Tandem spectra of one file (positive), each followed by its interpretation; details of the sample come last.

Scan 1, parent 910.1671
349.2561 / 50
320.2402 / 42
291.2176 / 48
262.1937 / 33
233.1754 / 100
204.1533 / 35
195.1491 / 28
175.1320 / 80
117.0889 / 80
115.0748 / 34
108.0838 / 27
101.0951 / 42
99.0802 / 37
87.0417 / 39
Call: By mass alone: 99.0802 C6H11O+. tR 9.2 min.

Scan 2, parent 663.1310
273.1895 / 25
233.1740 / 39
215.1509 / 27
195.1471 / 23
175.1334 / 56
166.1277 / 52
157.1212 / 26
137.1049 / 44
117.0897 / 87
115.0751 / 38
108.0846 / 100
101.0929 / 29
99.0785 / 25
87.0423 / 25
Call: By mass alone: 115.0751 C6H11O2+. tR 9.2 min.

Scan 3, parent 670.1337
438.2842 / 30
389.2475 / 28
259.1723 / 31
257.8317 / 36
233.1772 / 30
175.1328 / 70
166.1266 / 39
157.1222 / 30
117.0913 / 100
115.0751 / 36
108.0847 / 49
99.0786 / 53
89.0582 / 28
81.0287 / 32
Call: By mass alone: 157.1222 C9H17O2+, 117.0913 C6H13O2+, 115.0751 C6H11O2+. tR 9.2 min.

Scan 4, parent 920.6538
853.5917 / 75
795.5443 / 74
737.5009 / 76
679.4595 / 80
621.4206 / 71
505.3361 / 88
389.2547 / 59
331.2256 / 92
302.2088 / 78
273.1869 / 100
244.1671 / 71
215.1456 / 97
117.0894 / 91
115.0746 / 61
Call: No confident match or formula. tR 9.2 min.

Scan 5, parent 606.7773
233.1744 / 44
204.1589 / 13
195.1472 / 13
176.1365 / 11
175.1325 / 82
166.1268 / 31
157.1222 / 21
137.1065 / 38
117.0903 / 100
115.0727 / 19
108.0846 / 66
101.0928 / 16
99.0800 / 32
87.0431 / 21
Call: By mass alone: 157.1222 C9H17O2+, 137.1065 C8H13N2+. tR 9.2 min.

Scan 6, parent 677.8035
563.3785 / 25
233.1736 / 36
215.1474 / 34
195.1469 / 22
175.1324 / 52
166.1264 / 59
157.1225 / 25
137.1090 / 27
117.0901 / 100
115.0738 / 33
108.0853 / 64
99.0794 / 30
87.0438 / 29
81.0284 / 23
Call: By mass alone: 157.1225 C9H17O2+, 87.0438 C4H7O2+. tR 9.2 min.

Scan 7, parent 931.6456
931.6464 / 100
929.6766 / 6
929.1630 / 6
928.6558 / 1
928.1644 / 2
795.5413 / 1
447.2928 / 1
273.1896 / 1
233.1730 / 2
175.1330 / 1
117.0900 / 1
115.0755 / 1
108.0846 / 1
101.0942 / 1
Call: By mass alone: 115.0755 C6H11O2+. tR 9.2 min.

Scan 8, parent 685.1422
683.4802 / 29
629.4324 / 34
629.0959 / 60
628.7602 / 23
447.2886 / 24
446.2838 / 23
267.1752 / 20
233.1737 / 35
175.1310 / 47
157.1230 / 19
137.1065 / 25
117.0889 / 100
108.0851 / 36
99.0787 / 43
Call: By mass alone: 137.1065 C8H13N2+. tR 9.2 min.
